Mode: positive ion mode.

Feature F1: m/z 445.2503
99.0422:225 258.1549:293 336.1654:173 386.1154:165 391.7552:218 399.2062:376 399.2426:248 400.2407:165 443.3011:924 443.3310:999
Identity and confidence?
Neutral losses: CH2O2 to 399.2426, C2H6O to 399.2062. Retention 10.5 min.

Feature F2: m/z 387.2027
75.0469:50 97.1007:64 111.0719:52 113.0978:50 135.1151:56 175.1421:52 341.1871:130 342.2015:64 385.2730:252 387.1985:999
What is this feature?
Small ions: 97.1007 C7H13+. Retention 10.3 min.

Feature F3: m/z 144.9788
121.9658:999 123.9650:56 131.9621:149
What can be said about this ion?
Reads as inorganic or metal-containing ion. Retention 10.4 min.

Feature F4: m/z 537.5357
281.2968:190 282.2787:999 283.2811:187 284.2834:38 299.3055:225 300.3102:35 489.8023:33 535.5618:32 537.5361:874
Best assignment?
[M+H]+ of C34H68N2O2; a weak lead is N-[2-(hexadecanoylamino)ethyl]hexadecanamide, CCCCCCCCCCCCCCCC(=O)NCCNC(=O)CCCCCCCCCCCCCCC or something close to it. This scan alone may not settle the call. Retention 10.4 min.
Possible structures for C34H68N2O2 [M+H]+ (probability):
- N-[2-(hexadecanoylamino)ethyl]hexadecanamide, CCCCCCCCCCCCCCCC(=O)NCCNC(=O)CCCCCCCCCCCCCCC 63%
- not listed 37%
Peak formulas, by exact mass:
- 282.2787 C18H36NO+
- 299.3055 C18H39N2O+
- 537.5361 precursor

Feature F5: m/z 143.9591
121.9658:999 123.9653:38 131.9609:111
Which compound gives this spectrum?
Reads as inorganic or metal-containing ion. This scan alone may not settle the call. Retention 10.5 min.

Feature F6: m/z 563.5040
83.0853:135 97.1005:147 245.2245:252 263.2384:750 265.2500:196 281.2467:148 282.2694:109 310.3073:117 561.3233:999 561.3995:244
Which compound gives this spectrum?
The ion is C36H67O4+. This scan alone may not settle the call. Retention 10.3 min.

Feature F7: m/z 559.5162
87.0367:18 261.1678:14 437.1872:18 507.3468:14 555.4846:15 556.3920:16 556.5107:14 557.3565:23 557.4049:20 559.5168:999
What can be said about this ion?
Best ion formula, uncertain: C34H68N2NaO2+. Another ion of the same compound would help confirm this. Retention 10.4 min.

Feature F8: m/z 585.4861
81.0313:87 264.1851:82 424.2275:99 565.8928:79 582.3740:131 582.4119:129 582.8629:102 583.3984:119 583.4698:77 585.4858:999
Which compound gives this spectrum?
Best ion formula, uncertain: C38H65O4+. This scan alone may not settle the call. Retention 10.3 min.

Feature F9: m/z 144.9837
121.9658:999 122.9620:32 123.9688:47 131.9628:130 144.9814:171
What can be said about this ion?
Best ion formula, uncertain: C5H2N2NaS+. This scan alone may not settle the call. Much of the strong signal is not assigned to this ion. Retention 10.5 min.

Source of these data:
Sample origin: Homo sapiens
Acquired on: maXis impact HD
Preparation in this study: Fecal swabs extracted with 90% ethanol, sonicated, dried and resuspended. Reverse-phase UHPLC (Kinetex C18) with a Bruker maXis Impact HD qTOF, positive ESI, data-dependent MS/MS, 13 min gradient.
Material: stool (fecal swab)
Method: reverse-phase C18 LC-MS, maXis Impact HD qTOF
Extract: 90% ethanol-water
Data set: American Gut Phase 1 - Metabolomics
Keywords: human, stool, fecal, metabolome
